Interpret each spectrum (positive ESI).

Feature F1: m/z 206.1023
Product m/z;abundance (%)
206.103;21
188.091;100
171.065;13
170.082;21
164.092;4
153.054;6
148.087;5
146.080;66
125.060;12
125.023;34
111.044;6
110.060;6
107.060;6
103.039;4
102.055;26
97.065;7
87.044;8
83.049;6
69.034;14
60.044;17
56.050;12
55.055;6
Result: Fragments with one fitting formula: 107.060 C6H7N2+, 102.055 C4H8NO2+, 97.065 C6H9O+, 87.044 C4H7O2+, 83.049 C5H7O+, 69.034 C4H5O+, 60.044 C2H6NO+, 56.050 C3H6N+, 55.055 C4H7+. No formula scored well. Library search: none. It comes off at 8.3 min.

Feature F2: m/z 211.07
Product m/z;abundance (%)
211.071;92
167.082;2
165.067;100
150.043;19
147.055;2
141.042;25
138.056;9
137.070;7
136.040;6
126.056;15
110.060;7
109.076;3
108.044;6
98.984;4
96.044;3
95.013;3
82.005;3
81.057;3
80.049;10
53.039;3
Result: Fragments with one fitting formula: 110.060 C6H8NO+, 108.044 C6H6NO+, 80.049 C5H6N+. No formula scored well. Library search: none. It comes off at 8.3 min.

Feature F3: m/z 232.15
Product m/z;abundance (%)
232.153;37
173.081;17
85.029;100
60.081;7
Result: Fragments with one fitting formula: 60.081 C3H10N+. No formula scored well. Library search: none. It comes off at 8.3 min.

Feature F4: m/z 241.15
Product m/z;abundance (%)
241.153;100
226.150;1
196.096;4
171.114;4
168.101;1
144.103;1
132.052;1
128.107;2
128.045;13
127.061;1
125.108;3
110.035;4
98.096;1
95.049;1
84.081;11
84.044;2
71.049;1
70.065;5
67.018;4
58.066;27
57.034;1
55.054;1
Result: Fragments with one fitting formula: 125.108 C7H13N2+, 98.096 C6H12N+, 84.081 C5H10N+, 58.066 C3H8N+. Often a marker: 84.081 (lysine or pipecolate immonium); isomers are possible. No formula scored well. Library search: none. It comes off at 8.3 min.

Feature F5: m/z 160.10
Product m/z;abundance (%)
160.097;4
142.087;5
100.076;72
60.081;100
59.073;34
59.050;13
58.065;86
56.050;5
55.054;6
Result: No formula scored well. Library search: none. It comes off at 8.3 min.

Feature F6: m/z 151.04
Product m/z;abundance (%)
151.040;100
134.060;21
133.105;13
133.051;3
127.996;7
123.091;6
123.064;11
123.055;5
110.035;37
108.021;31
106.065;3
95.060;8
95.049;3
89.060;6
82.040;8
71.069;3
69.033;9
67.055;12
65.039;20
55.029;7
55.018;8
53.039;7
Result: Fragments with one fitting formula: 89.060 C4H9O2+, 69.033 C4H5O+, 65.039 C5H5+, 55.029 C2H3N2+, 55.018 C3H3O+, 53.039 C4H5+. No formula scored well. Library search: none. It comes off at 8.3 min.

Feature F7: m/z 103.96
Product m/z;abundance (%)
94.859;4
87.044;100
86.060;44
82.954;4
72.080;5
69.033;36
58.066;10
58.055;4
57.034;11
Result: No formula scored well. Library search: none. It comes off at 8.3 min.

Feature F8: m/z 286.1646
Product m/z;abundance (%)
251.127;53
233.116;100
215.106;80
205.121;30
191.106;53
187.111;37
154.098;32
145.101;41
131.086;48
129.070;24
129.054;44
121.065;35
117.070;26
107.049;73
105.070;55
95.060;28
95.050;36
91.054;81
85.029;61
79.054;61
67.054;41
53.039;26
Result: Fragments with one fitting formula: 154.098 C7H12N3O+, 131.086 C10H11+, 129.054 C6H9O3+, 121.065 C8H9O+, 117.070 C9H9+, 107.049 C7H7O+, 105.070 C8H9+, 95.060 C5H7N2+, 95.050 C6H7O+, 91.054 C7H7+, 85.029 C4H5O2+, 79.054 C6H7+, 67.054 C5H7+, 53.039 C4H5+. Often a marker: 91.054 (benzyl or tropylium); isomers are possible. No formula scored well. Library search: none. It comes off at 8.3 min.

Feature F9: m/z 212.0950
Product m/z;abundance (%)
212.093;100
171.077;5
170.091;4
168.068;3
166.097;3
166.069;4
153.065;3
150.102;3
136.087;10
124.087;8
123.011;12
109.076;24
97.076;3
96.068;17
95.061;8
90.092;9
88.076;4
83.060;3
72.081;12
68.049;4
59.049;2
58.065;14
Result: Fragments with one fitting formula: 136.087 C7H10N3+, 124.087 C6H10N3+, 109.076 C6H9N2+, 97.076 C5H9N2+, 95.061 C5H7N2+, 90.092 C4H12NO+, 88.076 C4H10NO+, 83.060 C4H7N2+, 72.081 C4H10N+, 68.049 C4H6N+, 59.049 C3H7O+, 58.065 C3H8N+. No formula scored well. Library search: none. It comes off at 8.3 min.

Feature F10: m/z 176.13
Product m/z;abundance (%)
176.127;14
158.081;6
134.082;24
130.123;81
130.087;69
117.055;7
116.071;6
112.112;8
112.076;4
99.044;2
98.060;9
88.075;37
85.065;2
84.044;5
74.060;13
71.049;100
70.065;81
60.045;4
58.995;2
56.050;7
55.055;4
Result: Fragments with one fitting formula: 134.082 C5H12NO3+, 130.087 C6H12NO2+, 117.055 C5H9O3+, 116.071 C5H10NO2+, 112.112 C7H14N+, 74.060 C3H8NO+, 71.049 C4H7O+, 56.050 C3H6N+. No formula scored well. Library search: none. It comes off at 8.4 min.

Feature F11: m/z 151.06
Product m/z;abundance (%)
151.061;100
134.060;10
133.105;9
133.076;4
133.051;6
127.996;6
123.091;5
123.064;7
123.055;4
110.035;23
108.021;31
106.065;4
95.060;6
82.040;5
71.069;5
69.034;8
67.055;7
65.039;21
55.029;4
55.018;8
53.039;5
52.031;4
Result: Fragments with one fitting formula: 133.051 C6H5N4+, 110.035 C4H4N3O+, 95.060 C5H7N2+, 82.040 C3H4N3+, 67.055 C5H7+, 55.029 C2H3N2+. No formula scored well. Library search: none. It comes off at 8.4 min.

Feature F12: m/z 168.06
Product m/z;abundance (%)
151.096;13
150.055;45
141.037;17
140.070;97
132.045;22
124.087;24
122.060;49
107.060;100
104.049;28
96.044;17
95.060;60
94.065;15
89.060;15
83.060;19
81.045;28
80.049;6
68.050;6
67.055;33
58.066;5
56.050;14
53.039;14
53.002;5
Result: Fragments with one fitting formula: 107.060 C6H7N2+, 104.049 C7H6N+, 95.060 C5H7N2+, 94.065 C6H8N+, 83.060 C4H7N2+, 81.045 C4H5N2+, 80.049 C5H6N+, 68.050 C4H6N+, 67.055 C5H7+, 56.050 C3H6N+, 53.039 C4H5+. No formula scored well. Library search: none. It comes off at 8.4 min.

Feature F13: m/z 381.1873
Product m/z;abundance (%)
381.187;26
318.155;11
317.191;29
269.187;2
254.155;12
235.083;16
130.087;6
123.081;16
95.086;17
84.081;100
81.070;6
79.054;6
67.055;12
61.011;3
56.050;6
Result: Fragments with one fitting formula: 123.081 C8H11O+, 95.086 C7H11+, 84.081 C5H10N+, 81.070 C6H9+, 79.054 C6H7+, 67.055 C5H7+, 56.050 C3H6N+. Often a marker: 84.081 (lysine or pipecolate immonium); isomers are possible. No formula scored well. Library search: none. It comes off at 8.4 min.

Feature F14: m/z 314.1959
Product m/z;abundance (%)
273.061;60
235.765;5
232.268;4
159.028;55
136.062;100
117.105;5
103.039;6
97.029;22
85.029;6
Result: Fragments with one fitting formula: 136.062 C5H6N5+, 103.039 C4H7O3+, 97.029 C5H5O2+, 85.029 C4H5O2+. Often a marker: 136.062 (protonated adenine); isomers are possible. No formula scored well. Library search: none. It comes off at 8.4 min.

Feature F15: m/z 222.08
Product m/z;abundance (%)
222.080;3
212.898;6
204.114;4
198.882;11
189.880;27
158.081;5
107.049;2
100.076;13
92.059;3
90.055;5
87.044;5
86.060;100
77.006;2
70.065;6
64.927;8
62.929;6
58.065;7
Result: Fragments with one fitting formula: 158.081 C7H12NO3+, 100.076 C5H10NO+, 86.060 C4H8NO+, 70.065 C4H8N+, 58.065 C3H8N+. No formula scored well. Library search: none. It comes off at 8.4 min.

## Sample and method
Source: Homo sapiens
Mass spectrometer: Q Exactive
Preparation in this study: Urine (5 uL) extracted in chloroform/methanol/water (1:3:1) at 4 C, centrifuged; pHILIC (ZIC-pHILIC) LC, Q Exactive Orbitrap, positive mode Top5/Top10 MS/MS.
Extract: chloroform/methanol/water (1:3:1)
Smoking: NonSmoker
Clinical group: resistant hypertension patients
Material: urine
Method: pHILIC, Q Exactive, positive mode MS/MS
Project: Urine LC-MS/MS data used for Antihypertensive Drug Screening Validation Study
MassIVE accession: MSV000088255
